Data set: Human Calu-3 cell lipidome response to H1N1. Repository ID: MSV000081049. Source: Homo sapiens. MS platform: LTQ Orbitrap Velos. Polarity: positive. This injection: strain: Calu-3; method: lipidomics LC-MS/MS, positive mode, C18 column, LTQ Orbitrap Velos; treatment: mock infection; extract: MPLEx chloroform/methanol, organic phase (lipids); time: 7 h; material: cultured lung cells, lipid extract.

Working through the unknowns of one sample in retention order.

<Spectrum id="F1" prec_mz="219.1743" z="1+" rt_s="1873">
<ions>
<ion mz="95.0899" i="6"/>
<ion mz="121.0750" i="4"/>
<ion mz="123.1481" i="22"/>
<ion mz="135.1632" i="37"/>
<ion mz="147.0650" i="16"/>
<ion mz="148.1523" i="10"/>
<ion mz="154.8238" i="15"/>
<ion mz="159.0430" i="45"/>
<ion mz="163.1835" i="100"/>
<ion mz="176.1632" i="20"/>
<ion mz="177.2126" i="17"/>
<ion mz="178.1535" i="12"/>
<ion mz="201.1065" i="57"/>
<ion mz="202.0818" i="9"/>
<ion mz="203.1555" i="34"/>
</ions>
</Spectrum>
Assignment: Ion formula probably C15H23O+. This scan alone may not settle the call. Much of the strong signal is not assigned to this ion.

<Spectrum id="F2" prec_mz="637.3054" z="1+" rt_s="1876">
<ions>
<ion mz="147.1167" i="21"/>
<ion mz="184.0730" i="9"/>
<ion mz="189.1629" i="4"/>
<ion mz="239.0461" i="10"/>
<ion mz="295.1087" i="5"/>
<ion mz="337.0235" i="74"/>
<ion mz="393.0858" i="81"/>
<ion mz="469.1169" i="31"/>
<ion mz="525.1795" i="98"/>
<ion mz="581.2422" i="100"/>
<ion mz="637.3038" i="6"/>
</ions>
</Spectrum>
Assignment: Ion formula probably C33H51O8P2+. (p = 0.58).
Candidates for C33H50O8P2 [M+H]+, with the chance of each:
- CC(C)(C)c1ccc(OP2(=O)OCC3(CO2)COP(=O)(Oc2ccc(C(C)(C)C)cc2C(C)(C)C)OC3)c(C(C)(C)C)c1 (28%)
- not listed (72%)
Assigned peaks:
- 147.1167: C11H15+
- 189.1629: C14H21+
- 239.0461: C11H12O4P+
- 295.1087: C15H20O4P+
- 337.0235: C11H15O8P2+
- 393.0858: C15H23O8P2+
- 469.1169: C21H27O8P2+
- 525.1795: C25H35O8P2+
- 581.2422: C29H43O8P2+ loss of C4H8
- 637.3038: C33H51O8P2+ (precursor)

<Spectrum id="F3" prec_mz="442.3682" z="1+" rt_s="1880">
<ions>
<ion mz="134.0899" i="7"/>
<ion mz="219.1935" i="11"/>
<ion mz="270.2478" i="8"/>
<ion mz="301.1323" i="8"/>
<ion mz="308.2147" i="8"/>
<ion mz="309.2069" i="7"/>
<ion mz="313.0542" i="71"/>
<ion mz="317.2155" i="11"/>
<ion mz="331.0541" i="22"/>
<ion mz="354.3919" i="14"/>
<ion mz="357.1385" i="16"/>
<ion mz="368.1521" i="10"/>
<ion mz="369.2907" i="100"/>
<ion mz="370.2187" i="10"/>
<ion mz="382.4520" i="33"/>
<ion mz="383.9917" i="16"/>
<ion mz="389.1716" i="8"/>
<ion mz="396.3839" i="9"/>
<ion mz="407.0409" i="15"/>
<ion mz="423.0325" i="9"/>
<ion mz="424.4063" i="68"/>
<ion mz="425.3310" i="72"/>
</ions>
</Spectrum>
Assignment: Ion formula probably C29H48NO2+. This scan alone may not settle the call. Much of the strong signal is not assigned to this ion.

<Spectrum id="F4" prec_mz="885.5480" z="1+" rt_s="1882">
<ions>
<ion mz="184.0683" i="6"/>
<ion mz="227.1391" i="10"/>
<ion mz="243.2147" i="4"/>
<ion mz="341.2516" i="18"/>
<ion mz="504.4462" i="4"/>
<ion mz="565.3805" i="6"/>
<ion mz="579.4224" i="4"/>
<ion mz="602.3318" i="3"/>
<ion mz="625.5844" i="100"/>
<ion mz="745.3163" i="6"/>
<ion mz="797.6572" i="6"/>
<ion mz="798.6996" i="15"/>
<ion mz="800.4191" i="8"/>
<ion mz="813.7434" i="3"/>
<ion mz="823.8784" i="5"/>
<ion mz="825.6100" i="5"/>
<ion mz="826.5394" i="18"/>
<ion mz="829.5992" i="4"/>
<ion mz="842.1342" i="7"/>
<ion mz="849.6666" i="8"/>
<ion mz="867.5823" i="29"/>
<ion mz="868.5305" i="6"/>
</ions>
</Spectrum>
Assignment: Tentatively the lipid PI 38:5 (C47H81O13P, [M+H]+). This scan alone may not settle the call. (p = 0.52).
Assigned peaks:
- 579.4224: C34H59O7+

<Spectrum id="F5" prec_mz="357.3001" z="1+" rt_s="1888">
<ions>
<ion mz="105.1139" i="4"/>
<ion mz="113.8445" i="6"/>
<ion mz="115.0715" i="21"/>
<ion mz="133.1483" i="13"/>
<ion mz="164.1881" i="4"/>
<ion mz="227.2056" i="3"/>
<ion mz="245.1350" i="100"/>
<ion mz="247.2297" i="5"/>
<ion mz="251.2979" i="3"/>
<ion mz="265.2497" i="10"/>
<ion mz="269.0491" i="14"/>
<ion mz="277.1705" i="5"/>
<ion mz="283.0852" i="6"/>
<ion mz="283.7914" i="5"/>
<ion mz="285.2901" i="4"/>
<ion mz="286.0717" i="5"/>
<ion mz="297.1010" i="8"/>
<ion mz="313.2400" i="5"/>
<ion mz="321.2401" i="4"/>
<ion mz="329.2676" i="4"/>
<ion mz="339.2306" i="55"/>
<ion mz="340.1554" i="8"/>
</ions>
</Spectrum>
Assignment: Ion formula probably C21H41O4+. This scan alone may not settle the call. Much of the strong signal is not assigned to this ion.

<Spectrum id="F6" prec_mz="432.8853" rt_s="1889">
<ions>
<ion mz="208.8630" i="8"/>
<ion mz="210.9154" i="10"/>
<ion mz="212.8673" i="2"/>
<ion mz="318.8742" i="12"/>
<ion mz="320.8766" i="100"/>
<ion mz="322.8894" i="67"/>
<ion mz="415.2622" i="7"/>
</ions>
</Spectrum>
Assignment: Likely inorganic or metal-containing ion. This scan alone may not settle the call. (p = 0.78)

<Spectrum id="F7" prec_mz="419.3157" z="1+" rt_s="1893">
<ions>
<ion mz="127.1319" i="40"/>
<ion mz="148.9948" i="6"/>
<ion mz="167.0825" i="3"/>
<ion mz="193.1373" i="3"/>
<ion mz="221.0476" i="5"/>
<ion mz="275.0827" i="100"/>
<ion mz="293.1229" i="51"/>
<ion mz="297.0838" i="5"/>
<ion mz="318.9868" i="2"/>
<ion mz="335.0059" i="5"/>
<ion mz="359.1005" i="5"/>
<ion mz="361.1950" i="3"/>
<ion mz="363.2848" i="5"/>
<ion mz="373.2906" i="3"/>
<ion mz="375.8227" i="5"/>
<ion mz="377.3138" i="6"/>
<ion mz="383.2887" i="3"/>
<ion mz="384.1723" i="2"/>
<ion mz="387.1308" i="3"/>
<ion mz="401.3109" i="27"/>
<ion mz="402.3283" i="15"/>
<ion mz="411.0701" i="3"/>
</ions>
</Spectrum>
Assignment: Ion formula probably C26H43O4+. This scan alone may not settle the call. Much of the strong signal is not assigned to this ion.

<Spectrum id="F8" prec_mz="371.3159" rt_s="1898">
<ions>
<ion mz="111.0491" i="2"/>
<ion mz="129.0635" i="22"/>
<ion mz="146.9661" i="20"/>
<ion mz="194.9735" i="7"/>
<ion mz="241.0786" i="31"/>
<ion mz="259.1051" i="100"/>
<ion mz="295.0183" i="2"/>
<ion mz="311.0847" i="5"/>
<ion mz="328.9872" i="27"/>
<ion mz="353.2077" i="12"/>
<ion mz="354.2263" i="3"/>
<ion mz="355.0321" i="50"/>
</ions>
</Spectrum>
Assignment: The ion is C22H43O4+. This scan alone may not settle the call. Much of the strong signal is not assigned to this ion.

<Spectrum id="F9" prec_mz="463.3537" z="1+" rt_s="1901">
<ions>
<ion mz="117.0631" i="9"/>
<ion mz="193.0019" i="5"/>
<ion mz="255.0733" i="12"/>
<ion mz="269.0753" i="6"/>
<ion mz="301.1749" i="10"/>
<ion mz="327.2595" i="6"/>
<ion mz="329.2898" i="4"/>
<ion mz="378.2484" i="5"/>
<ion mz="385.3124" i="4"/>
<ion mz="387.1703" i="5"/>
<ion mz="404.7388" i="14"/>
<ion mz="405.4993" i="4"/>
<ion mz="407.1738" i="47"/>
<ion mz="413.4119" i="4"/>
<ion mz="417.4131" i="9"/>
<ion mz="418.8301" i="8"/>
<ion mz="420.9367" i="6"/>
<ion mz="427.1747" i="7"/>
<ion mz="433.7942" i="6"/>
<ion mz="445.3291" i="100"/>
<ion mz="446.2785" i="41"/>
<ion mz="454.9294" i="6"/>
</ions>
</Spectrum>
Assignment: Ion formula probably C27H47N2O4+. This scan alone may not settle the call. Much of the strong signal is not assigned to this ion.

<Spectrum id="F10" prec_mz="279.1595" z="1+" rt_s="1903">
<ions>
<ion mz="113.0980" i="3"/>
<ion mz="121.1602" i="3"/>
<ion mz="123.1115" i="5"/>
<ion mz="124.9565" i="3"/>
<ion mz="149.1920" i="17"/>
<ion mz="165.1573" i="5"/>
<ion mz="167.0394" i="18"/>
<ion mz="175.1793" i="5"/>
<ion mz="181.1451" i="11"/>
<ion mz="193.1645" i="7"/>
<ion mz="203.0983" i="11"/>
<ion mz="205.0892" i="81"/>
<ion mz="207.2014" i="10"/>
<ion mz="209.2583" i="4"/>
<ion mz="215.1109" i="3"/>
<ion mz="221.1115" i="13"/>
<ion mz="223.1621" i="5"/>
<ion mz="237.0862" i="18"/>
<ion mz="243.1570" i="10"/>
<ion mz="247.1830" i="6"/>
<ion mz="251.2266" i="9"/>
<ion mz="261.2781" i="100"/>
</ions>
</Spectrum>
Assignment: The ion is C16H23O4+. This scan alone may not settle the call. Much of the strong signal is not assigned to this ion.

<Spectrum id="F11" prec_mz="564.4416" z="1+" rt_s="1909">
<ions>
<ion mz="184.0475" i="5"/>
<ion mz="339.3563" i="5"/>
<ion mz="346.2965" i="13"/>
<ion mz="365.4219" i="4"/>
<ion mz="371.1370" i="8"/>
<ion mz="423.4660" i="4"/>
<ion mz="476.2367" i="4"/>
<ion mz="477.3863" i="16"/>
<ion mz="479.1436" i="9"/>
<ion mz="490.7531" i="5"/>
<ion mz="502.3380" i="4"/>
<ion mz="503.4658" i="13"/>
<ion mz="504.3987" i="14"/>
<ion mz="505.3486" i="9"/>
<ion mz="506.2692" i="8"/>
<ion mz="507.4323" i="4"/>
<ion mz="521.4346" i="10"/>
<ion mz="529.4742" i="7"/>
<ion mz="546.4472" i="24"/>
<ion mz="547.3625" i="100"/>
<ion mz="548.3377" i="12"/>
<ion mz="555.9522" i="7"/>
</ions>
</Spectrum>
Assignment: The ion is C30H63NO6P+. This scan alone may not settle the call. Much of the strong signal is not assigned to this ion.

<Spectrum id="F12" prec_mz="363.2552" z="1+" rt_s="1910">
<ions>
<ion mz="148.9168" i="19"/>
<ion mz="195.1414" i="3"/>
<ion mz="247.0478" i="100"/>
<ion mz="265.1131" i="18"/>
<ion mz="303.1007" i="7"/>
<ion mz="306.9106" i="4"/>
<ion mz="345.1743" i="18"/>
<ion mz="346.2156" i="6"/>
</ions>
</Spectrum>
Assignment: Ion formula probably C22H35O4+. This scan alone may not settle the call. Much of the strong signal is not assigned to this ion.

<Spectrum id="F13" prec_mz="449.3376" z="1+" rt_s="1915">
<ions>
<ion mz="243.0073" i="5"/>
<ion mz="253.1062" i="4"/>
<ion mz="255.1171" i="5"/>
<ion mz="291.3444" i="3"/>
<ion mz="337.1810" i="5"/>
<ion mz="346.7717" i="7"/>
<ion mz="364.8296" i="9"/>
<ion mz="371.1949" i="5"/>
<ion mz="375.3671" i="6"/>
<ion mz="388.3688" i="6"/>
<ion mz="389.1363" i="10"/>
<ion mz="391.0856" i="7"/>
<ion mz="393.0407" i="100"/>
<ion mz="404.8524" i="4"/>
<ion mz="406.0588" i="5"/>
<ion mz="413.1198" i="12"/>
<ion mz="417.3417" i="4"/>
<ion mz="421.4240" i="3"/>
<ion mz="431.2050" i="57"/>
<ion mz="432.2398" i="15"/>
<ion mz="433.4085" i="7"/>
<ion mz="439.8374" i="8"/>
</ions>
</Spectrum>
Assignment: Ion formula probably C26H45N2O4+. This scan alone may not settle the call. Much of the strong signal is not assigned to this ion.

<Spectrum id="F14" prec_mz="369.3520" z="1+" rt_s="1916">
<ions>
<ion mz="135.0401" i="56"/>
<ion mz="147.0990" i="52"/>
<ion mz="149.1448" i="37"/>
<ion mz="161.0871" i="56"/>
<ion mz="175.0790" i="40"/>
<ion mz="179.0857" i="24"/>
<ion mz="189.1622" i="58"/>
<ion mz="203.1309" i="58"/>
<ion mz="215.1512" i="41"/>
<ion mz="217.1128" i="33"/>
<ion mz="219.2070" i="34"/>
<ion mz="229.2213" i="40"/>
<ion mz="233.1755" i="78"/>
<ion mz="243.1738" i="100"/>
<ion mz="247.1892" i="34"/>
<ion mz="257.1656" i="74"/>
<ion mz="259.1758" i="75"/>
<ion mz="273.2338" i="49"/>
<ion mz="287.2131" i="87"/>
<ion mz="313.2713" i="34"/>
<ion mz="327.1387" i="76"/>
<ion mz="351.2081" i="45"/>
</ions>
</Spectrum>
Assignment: The ion is C27H45+. This scan alone may not settle the call. Much of the strong signal is not assigned to this ion.

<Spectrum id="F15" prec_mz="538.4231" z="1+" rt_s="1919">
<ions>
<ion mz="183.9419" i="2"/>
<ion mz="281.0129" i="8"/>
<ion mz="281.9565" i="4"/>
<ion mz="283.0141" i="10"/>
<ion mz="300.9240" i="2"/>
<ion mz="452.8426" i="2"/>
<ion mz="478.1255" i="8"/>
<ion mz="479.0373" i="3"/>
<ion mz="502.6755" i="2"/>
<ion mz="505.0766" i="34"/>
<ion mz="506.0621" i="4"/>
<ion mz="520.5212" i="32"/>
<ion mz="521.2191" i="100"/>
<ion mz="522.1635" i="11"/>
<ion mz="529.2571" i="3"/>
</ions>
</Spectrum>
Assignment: The ion is C28H61NO6P+. This scan alone may not settle the call. Much of the strong signal is not assigned to this ion.

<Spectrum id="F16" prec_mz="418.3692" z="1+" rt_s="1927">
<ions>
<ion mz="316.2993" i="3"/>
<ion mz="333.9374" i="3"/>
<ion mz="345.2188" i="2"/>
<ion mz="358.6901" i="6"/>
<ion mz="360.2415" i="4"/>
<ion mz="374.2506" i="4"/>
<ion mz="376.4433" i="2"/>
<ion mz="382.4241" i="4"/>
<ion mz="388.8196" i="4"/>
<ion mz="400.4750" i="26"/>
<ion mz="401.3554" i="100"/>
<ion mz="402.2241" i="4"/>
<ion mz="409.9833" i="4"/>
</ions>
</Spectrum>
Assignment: Ion formula probably C27H48NO2+. This scan alone may not settle the call. Much of the strong signal is not assigned to this ion.

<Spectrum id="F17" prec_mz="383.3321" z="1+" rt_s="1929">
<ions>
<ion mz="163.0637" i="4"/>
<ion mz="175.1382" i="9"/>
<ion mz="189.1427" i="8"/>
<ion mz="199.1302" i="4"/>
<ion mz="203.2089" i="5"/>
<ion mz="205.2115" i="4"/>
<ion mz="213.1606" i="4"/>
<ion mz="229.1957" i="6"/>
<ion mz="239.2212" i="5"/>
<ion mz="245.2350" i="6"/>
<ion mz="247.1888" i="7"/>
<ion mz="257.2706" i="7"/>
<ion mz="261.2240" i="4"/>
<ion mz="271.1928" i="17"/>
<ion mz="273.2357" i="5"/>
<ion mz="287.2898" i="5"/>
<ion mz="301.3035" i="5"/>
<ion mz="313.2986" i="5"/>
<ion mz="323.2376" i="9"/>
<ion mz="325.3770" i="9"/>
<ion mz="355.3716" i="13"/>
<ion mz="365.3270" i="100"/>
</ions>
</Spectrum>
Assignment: Ion formula probably C27H43O+. This scan alone may not settle the call.

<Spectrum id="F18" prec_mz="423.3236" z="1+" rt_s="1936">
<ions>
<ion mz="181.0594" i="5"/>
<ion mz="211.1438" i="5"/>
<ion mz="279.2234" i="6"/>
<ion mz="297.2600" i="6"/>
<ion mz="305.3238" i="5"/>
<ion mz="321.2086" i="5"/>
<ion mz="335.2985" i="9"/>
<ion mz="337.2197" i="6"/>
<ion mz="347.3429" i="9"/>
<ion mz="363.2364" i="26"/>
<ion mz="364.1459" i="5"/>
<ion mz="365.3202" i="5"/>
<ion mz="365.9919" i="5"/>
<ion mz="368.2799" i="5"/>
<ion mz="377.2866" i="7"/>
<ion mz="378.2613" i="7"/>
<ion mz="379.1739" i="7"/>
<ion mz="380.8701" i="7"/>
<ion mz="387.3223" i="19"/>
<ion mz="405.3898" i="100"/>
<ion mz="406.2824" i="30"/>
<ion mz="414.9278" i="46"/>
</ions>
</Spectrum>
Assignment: Ion formula probably C27H44NaO2+. Another ion of the same compound would help confirm this.

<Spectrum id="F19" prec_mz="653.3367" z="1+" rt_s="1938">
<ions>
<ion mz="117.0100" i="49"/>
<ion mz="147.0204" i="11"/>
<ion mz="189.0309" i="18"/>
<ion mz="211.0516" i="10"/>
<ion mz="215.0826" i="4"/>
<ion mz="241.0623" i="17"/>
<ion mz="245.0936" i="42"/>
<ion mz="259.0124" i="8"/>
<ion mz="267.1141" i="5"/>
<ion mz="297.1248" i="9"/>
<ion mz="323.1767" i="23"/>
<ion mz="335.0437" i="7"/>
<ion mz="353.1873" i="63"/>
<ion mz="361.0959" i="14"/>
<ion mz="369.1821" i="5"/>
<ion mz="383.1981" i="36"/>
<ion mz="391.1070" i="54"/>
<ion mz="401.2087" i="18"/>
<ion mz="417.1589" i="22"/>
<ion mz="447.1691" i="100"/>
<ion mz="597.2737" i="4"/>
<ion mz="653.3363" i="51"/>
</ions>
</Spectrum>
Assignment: Ion formula probably C34H55O8P2+. (p = 0.57).
Assigned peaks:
- 147.0204: C5H8O3P+
- 189.0309: C7H10O4P+
- 211.0516: C10H12O3P+
- 215.0826: C10H16O3P+
- 241.0623: C11H14O4P+
- 245.0936: C11H18O4P+
- 259.0124: C6H13O7P2+
- 267.1141: C14H20O3P+
- 297.1248: C15H22O4P+
- 323.1767: C18H28O3P+
- 335.0437: C12H17O7P2+
- 353.1873: C19H30O4P+
- 361.0959: C15H23O6P2+
- 369.1821: C19H30O5P+
- 383.1981: C20H32O5P+
- 391.1070: C16H25O7P2+
- 417.1589: C19H31O6P2+
- 447.1691: C20H33O7P2+
- 597.2737: C30H47O8P2+ loss of C4H8
- 653.3363: C34H55O8P2+ (precursor)

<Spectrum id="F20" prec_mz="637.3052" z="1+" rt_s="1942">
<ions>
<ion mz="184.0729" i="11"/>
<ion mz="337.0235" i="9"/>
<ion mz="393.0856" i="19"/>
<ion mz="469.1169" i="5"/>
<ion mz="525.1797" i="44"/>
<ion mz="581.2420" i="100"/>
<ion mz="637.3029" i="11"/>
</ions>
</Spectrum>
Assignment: Tentatively CC(C)(C)c1ccc(OP2(=O)OCC3(CO2)COP(=O)(Oc2ccc(C(C)(C)C)cc2C(C)(C)C)OC3)c(C(C)(C)C)c1 (C33H50O8P2, [M+H]+). This scan alone may not settle the call. (p = 0.58).
Candidates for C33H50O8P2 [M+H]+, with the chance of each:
- CC(C)(C)c1ccc(OP2(=O)OCC3(CO2)COP(=O)(Oc2ccc(C(C)(C)C)cc2C(C)(C)C)OC3)c(C(C)(C)C)c1 (58%)
- not listed (42%)
Assigned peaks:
- 184.0729: C9H12O4+•
- 337.0235: C11H15O8P2+
- 393.0856: C15H23O8P2+
- 469.1169: C21H27O8P2+
- 525.1797: C25H35O8P2+
- 581.2420: C29H43O8P2+ loss of C4H8
- 637.3029: C33H51O8P2+ (precursor)

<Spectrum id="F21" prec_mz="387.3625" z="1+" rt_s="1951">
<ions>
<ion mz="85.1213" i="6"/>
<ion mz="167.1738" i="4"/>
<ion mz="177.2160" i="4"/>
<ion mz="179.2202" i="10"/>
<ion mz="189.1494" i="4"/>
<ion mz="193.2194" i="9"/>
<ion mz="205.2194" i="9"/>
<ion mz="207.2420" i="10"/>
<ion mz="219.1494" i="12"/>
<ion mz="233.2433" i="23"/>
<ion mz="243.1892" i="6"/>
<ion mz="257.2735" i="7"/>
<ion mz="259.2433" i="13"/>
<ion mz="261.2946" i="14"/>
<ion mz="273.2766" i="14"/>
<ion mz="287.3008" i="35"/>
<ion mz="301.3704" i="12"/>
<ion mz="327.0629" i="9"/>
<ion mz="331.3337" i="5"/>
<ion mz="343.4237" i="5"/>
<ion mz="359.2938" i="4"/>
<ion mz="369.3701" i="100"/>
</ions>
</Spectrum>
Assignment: The ion is C27H47O+. This scan alone may not settle the call. Much of the strong signal is not assigned to this ion.

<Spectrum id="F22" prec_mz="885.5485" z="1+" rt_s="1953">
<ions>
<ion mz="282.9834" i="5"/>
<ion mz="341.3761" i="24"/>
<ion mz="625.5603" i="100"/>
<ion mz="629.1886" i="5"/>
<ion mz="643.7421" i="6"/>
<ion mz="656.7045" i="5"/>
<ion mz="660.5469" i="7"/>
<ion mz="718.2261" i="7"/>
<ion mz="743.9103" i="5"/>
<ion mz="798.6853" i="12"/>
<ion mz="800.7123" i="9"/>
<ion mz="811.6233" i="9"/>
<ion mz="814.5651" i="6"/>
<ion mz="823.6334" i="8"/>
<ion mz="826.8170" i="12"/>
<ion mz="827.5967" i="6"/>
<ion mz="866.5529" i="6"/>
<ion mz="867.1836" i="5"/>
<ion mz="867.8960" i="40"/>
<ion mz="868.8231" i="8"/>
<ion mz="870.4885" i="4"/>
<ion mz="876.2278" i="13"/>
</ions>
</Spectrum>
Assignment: The ion is C47H82O13P+. This scan alone may not settle the call.
